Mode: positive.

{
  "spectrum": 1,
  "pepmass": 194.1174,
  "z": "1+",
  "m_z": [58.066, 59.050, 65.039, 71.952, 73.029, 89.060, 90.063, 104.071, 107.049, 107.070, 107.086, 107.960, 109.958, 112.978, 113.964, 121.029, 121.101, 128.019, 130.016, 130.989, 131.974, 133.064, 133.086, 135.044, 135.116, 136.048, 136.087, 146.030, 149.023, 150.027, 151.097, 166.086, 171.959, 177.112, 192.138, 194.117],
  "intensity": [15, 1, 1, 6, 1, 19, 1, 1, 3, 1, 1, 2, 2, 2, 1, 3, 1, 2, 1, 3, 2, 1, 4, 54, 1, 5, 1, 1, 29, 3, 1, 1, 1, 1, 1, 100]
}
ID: Likely formula C11H15NO2 ([M+H]+, ion C11H16NO2+). (p = 0.80). Observed at 10.6 min.
Candidates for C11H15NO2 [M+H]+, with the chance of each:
- CNC(C)Cc1cccc(C(=O)O)c1 (in silico): 0.05
- 4-[2-(methylamino)propyl]benzoic acid, CNC(C)Cc1ccc(C(=O)O)cc1: 0.05
- Butyl 4-aminobenzoate, CCCCOC(=O)c1ccc(N)cc1: 0.04
- something else: 0.86
Peak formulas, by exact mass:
- 194.117 precursor
- 135.044 C8H7O2+ (C3H9N lost)
- 121.029 C7H5O2+ (C4H11N lost)
- 107.049 C7H7O+ (C4H9NO lost)
- 58.066 C3H8N+ (C8H8O2 lost)

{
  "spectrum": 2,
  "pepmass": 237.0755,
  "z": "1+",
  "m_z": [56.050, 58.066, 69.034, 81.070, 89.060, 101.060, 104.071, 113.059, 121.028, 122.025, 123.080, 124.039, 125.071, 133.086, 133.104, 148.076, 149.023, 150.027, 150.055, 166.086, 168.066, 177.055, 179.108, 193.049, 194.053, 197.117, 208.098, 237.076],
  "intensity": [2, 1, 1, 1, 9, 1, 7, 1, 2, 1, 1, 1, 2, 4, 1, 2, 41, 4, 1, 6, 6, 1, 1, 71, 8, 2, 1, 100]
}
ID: Likely formula C12H12O5 ([M+H]+, ion C12H13O5+). (p = 0.84). Observed at 10.6 min.
Candidates, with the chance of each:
- O=C1OCCOCCOC(=O)c2cccc1c2 as [M+H]+: 0.13
- O=C1OCCOCCOC(=O)c2ccc1cc2 as [M+H]+: 0.12
- O=C1OCCOCCOC(=O)c2ccccc21 as [M+H]+: 0.08
- Bis(2-Hydroxyethyl) terephthalate, O=C(OCCO)c1ccc(C(=O)OCCO)cc1 as [M+H-H2O]+: 0.06
- something else: 0.61
Peak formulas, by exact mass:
- 237.076 precursor
- 193.049 C10H9O4+ (C2H4O lost)
- 149.023 C8H5O3+ (C4H8O2 lost)
- 89.060 C4H9O2+ (C8H4O3 lost)

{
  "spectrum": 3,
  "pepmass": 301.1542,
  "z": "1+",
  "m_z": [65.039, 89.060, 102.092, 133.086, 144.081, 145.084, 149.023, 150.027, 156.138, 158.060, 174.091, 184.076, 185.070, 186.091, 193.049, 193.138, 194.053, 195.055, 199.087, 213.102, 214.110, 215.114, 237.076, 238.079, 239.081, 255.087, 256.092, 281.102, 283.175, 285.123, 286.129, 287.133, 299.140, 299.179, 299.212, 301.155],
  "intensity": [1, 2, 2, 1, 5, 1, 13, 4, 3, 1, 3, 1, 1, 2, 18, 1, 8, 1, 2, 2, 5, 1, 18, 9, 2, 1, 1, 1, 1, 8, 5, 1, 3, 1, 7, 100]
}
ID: Low-mass fragments fit 144.081 C10H10N+, 102.092 C5H12NO+, 89.060 C4H9O2+. No formula scored well. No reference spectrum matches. Observed at 10.6 min.

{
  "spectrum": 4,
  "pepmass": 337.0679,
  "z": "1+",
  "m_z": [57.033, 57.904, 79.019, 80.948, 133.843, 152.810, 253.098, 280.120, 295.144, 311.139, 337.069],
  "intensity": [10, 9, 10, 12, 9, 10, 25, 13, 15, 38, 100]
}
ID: The ion is C14H18KO7+. Another ion of the same compound would help confirm this. Observed at 10.6 min.

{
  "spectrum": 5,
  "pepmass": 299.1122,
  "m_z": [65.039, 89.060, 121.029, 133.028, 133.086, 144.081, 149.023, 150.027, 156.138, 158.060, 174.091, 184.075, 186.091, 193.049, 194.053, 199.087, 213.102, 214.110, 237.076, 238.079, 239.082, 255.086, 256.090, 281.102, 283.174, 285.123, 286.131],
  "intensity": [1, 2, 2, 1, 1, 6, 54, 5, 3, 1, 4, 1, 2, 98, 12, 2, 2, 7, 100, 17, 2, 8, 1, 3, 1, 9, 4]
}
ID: Tentatively O=C(OCCO)c1ccc(C(=O)OCCOCCO)cc1 (C14H18O7, [M+H]+). (p = 0.65). Observed at 10.6 min.
Candidates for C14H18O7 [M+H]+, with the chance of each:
- O=C(OCCO)c1ccc(C(=O)OCCOCCO)cc1: 0.65
- something else: 0.35
Peak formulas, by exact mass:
- 255.086 C12H15O6+ (C2H4O lost)
- 237.076 C12H13O5+ (C2H6O2 lost)
- 193.049 C10H9O4+ (C4H10O3 lost)
- 149.023 C8H5O3+ (C6H14O4 lost)

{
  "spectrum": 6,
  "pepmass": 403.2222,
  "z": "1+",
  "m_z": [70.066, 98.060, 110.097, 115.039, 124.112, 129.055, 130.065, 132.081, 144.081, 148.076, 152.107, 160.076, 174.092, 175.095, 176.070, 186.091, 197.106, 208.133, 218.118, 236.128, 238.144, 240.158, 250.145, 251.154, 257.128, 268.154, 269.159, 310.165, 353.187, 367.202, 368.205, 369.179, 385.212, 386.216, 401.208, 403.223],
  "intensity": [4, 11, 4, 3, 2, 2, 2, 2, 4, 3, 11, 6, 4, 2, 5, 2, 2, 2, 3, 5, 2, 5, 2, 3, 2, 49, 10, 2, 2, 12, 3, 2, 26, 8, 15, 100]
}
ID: Likely formula C22H30N2O5 ([M+H]+, ion C22H31N2O5+). (p = 0.84). Observed at 10.6 min.
Peak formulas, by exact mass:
- 403.223 precursor
- 385.212 C22H29N2O4+ (H2O lost)
- 367.202 C22H27N2O3+ (2 H2O lost)
- 268.154 C14H22NO4+ (C8H9NO lost)
- 257.128 C15H17N2O2+ (C7H14O3 lost)
- 251.154 C17H19N2+ (C5H12O5 lost)
- 240.158 C13H22NO3+ (C9H9NO2 lost)
- 236.128 C13H18NO3+ (C9H13NO2 lost)
- 218.118 C13H16NO2+ (C9H15NO3 lost)
- 208.133 C12H18NO2+ (C10H13NO3 lost)
- 176.070 C10H10NO2+
- 174.092 C11H12NO+
- 160.076 C10H10NO+
- 152.107 C9H14NO+
- 148.076 C9H10NO+
- 144.081 C10H10N+
- 132.081 C9H10N+
- 130.065 C9H8N+
- 129.055 C6H9O3+
- 124.112 C8H14N+
- 115.039 C5H7O3+
- 110.097 C7H12N+
- 98.060 C5H8NO+
- 70.066 C4H8N+

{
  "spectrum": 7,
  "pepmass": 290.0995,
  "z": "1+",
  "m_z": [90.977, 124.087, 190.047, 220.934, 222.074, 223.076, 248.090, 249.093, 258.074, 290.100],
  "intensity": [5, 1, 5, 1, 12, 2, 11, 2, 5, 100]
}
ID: Tentative composition C13H17NNaO5+. (p = 0.54). Observed at 10.6 min.
Peak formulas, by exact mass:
- 290.100 precursor
- 258.074 C12H13NNaO4+ (CH4O lost)
- 248.090 C11H15NNaO4+ (C2H2O lost)
- 222.074 C9H13NNaO4+ (C4H4O lost)
- 190.047 C8H9NNaO3+ (C5H8O2 lost)

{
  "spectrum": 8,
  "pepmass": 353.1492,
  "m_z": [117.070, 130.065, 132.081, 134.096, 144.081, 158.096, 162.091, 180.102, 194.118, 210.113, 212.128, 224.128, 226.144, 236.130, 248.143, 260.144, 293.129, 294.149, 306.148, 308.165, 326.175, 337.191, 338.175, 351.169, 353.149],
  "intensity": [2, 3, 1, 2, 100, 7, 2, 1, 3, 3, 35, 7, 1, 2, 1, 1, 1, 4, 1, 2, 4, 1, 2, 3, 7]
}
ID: Likely formula C20H20N2O4 ([M+H]+, ion C20H21N2O4+). (p = 0.83). Observed at 10.6 min.
Peak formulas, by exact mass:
- 353.149 precursor
- 158.096 C11H12N+ (C9H9NO4 lost)
- 144.081 C10H10N+

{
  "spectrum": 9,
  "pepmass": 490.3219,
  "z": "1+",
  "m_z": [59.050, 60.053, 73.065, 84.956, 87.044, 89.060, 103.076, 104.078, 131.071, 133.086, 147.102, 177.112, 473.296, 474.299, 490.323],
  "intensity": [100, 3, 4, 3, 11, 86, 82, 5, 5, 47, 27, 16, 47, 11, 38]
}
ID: [M+NH4]+ of C21H44O11, probably COCCOCCOCCOCCOCCOCCOCCOCCOCCOCCO. (p = 0.73). Observed at 10.7 min.
Candidates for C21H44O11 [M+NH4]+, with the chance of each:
- COCCOCCOCCOCCOCCOCCOCCOCCOCCOCCO: 0.73
- something else: 0.27
Peak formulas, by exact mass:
- 490.323 precursor
- 473.296 C21H45O11+ (NH3 lost)
- 177.112 C8H17O4+
- 147.102 C7H15O3+ (piece *CCOCCOCCOC)
- 133.086 C6H13O3+
- 131.071 C6H11O3+
- 103.076 C5H11O2+ (piece *CCOCCOC)
- 89.060 C4H9O2+
- 87.044 C4H7O2+
- 59.050 C3H7O+

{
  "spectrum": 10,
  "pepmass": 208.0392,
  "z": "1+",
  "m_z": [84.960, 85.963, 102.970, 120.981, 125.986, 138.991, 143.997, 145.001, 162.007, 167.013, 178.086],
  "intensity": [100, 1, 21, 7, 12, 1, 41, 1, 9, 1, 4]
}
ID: Probably not a sample metabolite as such: calcium adduct ion, CaC7H10N3O2+. (p = 0.80). Observed at 10.7 min.

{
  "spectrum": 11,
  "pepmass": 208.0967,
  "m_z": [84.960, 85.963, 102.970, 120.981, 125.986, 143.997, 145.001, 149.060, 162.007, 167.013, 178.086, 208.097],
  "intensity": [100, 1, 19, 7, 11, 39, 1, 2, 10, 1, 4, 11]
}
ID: Probably not a sample metabolite as such: calcium adduct ion, CaC5H18N3O3+. (p = 0.67). Observed at 10.7 min.

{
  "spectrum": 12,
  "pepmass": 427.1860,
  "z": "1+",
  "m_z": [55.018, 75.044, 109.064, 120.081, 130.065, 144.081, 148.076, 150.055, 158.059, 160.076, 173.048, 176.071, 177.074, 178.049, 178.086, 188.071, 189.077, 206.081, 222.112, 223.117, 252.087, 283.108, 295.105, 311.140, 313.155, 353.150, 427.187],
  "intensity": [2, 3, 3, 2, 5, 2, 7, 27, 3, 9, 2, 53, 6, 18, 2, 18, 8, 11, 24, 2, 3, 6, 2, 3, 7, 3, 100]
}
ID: Likely formula C23H26N2O6 ([M+H]+, ion C23H27N2O6+). (p = 0.81). Observed at 10.8 min.
Peak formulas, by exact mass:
- 427.187 precursor
- 353.150 C20H21N2O4+ (C3H6O2 lost)
- 313.155 C18H21N2O3+ (C5H6O3 lost)
- 311.140 C18H19N2O3+ (C5H8O3 lost)
- 283.108 C16H15N2O3+ (C7H12O3 lost)
- 252.087 C12H14NO5+ (C11H13NO lost)
- 222.112 C12H16NO3+
- 206.081 C11H12NO3+
- 188.071 C11H10NO2+
- 178.049 C9H8NO3+
- 176.071 C10H10NO2+
- 160.076 C10H10NO+
- 158.059 C10H8NO+
- 150.055 C8H8NO2+
- 148.076 C9H10NO+
- 144.081 C10H10N+
- 130.065 C9H8N+
- 120.081 C8H10N+
- 109.064 C7H9O+
- 75.044 C3H7O2+
- 55.018 C3H3O+

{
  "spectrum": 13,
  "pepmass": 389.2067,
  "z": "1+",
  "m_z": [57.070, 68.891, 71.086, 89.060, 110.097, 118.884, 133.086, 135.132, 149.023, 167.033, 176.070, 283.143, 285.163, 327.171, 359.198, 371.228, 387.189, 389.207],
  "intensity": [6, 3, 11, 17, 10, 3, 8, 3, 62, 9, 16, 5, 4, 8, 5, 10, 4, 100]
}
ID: Tentative composition C21H29N2O5+. (p = 0.68). Observed at 10.8 min.
Peak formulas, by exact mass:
- 389.207 precursor
- 359.198 C20H27N2O4+ (CH2O lost)
- 327.171 C19H23N2O3+ (C2H6O2 lost)
- 283.143 C17H19N2O2+ (C4H10O3 lost)
- 176.070 C10H10NO2+
- 167.033 C8H7O4+
- 149.023 C8H5O3+
- 110.097 C7H12N+
- 71.086 C5H11+
- 57.070 C4H9+

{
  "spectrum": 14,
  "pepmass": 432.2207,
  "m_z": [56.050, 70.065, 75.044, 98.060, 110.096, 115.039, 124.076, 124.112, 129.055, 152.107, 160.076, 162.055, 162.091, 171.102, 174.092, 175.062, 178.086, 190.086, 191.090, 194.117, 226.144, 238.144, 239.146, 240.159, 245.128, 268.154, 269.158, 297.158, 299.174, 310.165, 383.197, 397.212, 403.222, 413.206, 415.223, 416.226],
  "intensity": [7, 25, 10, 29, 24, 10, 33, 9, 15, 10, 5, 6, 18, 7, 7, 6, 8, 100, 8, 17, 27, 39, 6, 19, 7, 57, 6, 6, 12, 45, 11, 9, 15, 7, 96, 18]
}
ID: Likely formula C23H30N2O6 ([M+H]+, ion C23H31N2O6+). What was isolated is the M+1 isotope of that ion. (p = 0.78). Observed at 10.8 min.

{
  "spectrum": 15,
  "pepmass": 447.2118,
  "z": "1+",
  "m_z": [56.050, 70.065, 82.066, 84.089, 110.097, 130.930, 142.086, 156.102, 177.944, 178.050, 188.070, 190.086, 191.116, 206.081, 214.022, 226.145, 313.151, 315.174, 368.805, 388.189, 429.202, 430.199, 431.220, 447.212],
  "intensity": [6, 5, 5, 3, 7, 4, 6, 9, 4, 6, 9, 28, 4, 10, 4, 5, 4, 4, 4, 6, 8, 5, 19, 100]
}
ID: Tentative composition C23H31N2O7+. Another ion of the same compound would help confirm this. (p = 0.90). Observed at 10.8 min.
Peak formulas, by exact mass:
- 447.212 precursor
- 429.202 C23H29N2O6+ (H2O lost)
- 388.189 C22H28O6+•
- 313.151 C15H23NO6+•
- 226.145 C12H20NO3+
- 214.022 C7H6N2O6+•
- 206.081 C11H12NO3+
- 190.086 C11H12NO2+
- 188.070 C11H10NO2+
- 178.050 C9H8NO3+
- 156.102 C8H14NO2+
- 142.086 C7H12NO2+
- 110.097 C7H12N+
- 82.066 C5H8N+
- 70.065 C4H8N+
- 56.050 C3H6N+

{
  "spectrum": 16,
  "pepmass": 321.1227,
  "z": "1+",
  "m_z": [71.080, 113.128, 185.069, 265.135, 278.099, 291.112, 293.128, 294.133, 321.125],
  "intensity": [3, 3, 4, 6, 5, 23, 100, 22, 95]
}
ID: Tentative composition C19H17N2O3+. (p = 0.59). Observed at 10.8 min.
Peak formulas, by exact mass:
- 321.125 precursor
- 293.128 C18H17N2O2+ (CO lost)
- 291.112 C18H15N2O2+ (CH2O lost)
- 265.135 C17H17N2O+ (C2O2 lost)

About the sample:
Sample origin: Mitragyna speciosa
Mass spectrometer: Q Exactive Plus
Run details: material: leaf; method: positive mode, Q Exactive Plus; strain: red vein
Dataset: Mitragyna speciosa alkaloid fraction from MeOH crude extract
Repository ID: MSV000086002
